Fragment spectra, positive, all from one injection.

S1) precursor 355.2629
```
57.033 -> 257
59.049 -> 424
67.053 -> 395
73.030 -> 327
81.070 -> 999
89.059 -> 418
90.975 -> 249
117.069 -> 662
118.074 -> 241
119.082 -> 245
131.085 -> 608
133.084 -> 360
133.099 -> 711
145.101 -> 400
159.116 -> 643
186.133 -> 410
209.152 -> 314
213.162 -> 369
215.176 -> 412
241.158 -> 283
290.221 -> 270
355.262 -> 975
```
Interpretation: The ion is C24H35O2+. It comes off at 4.6 min.

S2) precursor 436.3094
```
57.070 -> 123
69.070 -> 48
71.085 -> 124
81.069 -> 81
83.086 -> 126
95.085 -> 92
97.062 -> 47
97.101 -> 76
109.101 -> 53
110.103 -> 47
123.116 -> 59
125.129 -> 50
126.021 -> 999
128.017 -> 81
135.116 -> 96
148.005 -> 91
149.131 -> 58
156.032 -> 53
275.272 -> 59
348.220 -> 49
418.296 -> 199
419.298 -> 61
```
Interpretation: Best ion formula, uncertain: C22H46NO5S+. It comes off at 4.8 min.
Peaks: 57.070 C4H9+; 69.070 C5H9+; 71.085 C5H11+; 81.069 C6H9+; 83.086 C6H11+; 95.085 C7H11+; 97.101 C7H13+; 109.101 C8H13+; 126.021 C2H8NO3S+; 128.017 C5H6NOS+; 135.116 C10H15+; 156.032 C3H10NO4S+; 275.272 C20H35+; 348.220 C17H34NO4S+ loss of C5H12O; 418.296 C22H44NO4S+ loss of H2O
Possible structures for C22H45NO5S [M+H]+ (probability): CCCCCCCCCCCCCCCCCC(O)CC(=O)NCCS(=O)(=O)O (in silico) (0.17); none of these (0.83)

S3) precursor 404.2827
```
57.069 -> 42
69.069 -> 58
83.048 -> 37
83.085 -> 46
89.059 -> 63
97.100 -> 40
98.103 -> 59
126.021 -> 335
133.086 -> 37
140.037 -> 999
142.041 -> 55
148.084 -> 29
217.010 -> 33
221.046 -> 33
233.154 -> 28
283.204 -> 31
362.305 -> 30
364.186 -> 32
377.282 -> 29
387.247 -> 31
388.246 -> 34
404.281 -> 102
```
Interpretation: Likely formula C21H41NO4S ([M+H]+, ion C21H42NO4S+). It comes off at 4.8 min.
Peaks: 57.069 C4H9+; 69.069 C5H9+; 83.085 C6H11+; 126.021 C2H8NO3S+; 140.037 C3H10NO3S+; 404.281 C21H42NO4S+ (precursor)
Possible structures for C21H41NO4S [M+H]+ (probability): 2-[methyl-[(Z)-octadec-9-enoyl]amino]ethanesulfonic acid, CCCCCCCCC=CCCCCCCCC(=O)N(C)CCS(=O)(=O)O (0.45); none of these (0.55)

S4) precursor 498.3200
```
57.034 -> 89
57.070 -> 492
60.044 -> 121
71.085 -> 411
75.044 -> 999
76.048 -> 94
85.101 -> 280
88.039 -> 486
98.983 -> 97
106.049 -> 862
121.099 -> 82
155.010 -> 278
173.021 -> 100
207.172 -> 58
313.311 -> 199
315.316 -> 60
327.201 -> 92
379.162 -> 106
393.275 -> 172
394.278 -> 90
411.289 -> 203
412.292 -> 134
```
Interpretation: A weak lead: LPS O-17:0, C23H48NO8P, [M+H]+. It comes off at 4.9 min.
Peaks: 57.034 C3H5O+; 57.070 C4H9+; 60.044 C2H6NO+; 71.085 C5H11+; 75.044 C3H7O2+; 85.101 C6H13+; 88.039 C3H6NO2+; 98.983 H4O4P+; 106.049 C3H8NO3+; 155.010 C3H8O5P+; 173.021 C3H10O6P+; 313.311 C20H41O2+; 393.275 C20H42O5P+

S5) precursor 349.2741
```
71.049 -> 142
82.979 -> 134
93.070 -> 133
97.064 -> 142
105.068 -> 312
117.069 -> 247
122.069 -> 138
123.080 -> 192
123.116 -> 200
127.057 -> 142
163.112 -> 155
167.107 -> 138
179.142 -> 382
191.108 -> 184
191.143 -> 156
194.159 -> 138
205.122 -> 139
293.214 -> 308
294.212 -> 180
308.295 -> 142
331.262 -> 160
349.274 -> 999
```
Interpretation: The ion is C22H37O3+. It comes off at 4.9 min.

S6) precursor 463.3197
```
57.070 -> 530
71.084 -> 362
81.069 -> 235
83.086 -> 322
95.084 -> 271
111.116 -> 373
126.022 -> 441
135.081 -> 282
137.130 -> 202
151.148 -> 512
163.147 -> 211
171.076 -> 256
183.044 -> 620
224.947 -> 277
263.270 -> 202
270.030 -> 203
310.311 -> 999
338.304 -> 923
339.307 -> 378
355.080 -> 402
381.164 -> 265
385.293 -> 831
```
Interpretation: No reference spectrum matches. Tentative formulas, best first: C23H47N2O5S+ (score 0.15, explains 71%). By mass alone: 171.076 C7H11N2O3+, 163.147 C12H19+, 151.148 C11H19+, 135.081 C9H11O+, 111.116 C8H15+, 83.086 C6H11+, 57.070 C4H9+. It comes off at 4.9 min.

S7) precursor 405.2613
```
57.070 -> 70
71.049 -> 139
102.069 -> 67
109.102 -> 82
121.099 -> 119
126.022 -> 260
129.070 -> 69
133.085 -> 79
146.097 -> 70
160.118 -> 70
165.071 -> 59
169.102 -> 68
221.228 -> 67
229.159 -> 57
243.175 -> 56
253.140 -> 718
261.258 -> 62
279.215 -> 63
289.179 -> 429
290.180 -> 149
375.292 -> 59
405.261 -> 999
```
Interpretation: Best ion formula, uncertain: C22H38NaO5+. It comes off at 5.0 min.
Peaks: 57.070 C4H9+; 71.049 C4H7O+; 109.102 C8H13+; 129.070 C10H9+; 165.071 C13H9+; 253.140 C12H22NaO4+; 261.258 C19H33+; 279.215 C14H31O5+; 289.179 C16H26NaO3+; 405.261 C22H38NaO5+ (precursor)

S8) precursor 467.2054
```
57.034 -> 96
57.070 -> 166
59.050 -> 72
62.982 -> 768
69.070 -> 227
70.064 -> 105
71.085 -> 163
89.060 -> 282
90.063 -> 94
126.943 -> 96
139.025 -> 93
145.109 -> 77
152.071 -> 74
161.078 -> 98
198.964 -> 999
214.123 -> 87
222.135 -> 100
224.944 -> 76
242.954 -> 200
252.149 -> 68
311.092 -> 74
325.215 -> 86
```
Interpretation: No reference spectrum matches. Formula: undetermined. By mass alone: 152.071 C8H10NO2+, 89.060 C4H9O2+, 71.085 C5H11+, 70.064 C4H8N+, 69.070 C5H9+, 59.050 C3H7O+, 57.070 C4H9+, 57.034 C3H5O+. It comes off at 5.1 min.

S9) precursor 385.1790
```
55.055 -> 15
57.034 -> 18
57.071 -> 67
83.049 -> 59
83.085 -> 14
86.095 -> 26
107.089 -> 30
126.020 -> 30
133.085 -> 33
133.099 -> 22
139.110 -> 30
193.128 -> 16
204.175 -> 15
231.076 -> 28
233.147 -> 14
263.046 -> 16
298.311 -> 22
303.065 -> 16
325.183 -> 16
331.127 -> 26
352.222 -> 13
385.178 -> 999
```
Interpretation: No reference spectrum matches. Formula: undetermined. By mass alone: 83.085 C6H11+, 57.071 C4H9+, 57.034 C3H5O+, 55.055 C4H7+. It comes off at 5.1 min.

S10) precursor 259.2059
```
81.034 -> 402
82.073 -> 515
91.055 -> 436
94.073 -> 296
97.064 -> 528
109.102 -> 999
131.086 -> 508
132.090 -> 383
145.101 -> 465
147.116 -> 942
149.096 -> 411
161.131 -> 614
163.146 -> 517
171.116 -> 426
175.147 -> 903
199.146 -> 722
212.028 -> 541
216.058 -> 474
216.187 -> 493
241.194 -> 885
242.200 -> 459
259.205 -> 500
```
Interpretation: The ion is C18H27O+. It comes off at 5.1 min.

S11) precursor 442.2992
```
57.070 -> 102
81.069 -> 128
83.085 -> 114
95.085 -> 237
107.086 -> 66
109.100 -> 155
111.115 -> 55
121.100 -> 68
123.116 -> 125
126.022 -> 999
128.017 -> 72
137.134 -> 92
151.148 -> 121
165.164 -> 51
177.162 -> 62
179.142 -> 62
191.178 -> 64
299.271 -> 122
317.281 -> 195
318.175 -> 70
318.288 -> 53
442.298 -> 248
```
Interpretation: A weak lead: FA 22:3 amide of taurine, C24H43NO4S, [M+H]+. It comes off at 5.2 min.
Peaks: 57.070 C4H9+; 81.069 C6H9+; 83.085 C6H11+; 95.085 C7H11+; 107.086 C8H11+; 121.100 C9H13+; 123.116 C9H15+; 126.022 C2H8NO3S+; 151.148 C11H19+; 165.164 C12H21+; 442.298 C24H44NO4S+ (precursor)

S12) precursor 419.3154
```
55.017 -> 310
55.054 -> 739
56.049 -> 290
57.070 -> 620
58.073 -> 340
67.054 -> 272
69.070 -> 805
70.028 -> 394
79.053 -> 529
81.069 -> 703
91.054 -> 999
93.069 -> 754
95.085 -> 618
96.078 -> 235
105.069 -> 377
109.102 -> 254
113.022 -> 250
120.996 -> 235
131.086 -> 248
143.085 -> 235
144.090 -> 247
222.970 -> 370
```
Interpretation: Best ion formula, uncertain: C26H43O4+. It comes off at 5.2 min.
Peaks: 55.054 C4H7+; 57.070 C4H9+; 67.054 C5H7+; 69.070 C5H9+; 79.053 C6H7+; 81.069 C6H9+; 91.054 C7H7+; 93.069 C7H9+; 95.085 C7H11+; 105.069 C8H9+; 109.102 C8H13+; 131.086 C10H11+; 143.085 C11H11+

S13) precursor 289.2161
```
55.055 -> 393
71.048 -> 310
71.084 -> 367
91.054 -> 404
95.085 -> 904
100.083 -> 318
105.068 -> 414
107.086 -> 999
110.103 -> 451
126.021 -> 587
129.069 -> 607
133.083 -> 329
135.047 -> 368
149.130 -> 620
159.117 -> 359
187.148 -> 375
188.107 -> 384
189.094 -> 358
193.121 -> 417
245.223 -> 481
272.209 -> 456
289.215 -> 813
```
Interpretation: The ion is C19H29O2+. It comes off at 5.2 min.

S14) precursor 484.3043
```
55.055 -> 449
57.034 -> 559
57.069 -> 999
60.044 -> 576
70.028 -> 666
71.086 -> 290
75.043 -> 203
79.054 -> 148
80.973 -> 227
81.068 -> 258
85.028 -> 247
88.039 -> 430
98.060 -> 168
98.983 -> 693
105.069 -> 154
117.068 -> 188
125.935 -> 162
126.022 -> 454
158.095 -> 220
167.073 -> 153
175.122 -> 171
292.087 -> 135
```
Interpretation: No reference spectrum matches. Formula: undetermined. By mass alone: 98.060 C5H8NO+, 88.039 C3H6NO2+, 85.028 C4H5O2+, 79.054 C6H7+, 75.043 C3H7O2+, 71.086 C5H11+, 60.044 C2H6NO+, 57.069 C4H9+, 57.034 C3H5O+, 55.055 C4H7+. It comes off at 5.3 min.

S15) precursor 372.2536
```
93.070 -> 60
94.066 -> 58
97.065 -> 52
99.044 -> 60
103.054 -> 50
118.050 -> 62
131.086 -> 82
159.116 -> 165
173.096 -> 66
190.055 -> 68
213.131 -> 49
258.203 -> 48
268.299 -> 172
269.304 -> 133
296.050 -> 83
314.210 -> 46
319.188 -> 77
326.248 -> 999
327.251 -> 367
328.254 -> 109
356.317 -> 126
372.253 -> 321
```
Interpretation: Best ion formula, uncertain: C23H34NO3+. It comes off at 5.4 min.
Peaks: 93.070 C7H9+; 94.066 C6H8N+; 97.065 C6H9O+; 99.044 C5H7O2+; 103.054 C8H7+; 118.050 C4H8NO3+; 131.086 C10H11+; 159.116 C12H15+; 173.096 C12H13O+; 314.210 C20H28NO2+ loss of C3H6O; 326.248 C22H32NO+ loss of CH2O2; 372.253 C23H34NO3+ (precursor)

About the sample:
Species: Tunicata
Instrument: 6545 Q-TOF LC/MS
Study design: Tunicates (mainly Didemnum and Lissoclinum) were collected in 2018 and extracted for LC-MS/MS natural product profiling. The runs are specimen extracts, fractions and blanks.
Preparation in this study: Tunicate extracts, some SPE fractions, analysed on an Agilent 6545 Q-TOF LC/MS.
Method: Agilent 6545 Q-TOF LC/MS
Material: tunicate
Project: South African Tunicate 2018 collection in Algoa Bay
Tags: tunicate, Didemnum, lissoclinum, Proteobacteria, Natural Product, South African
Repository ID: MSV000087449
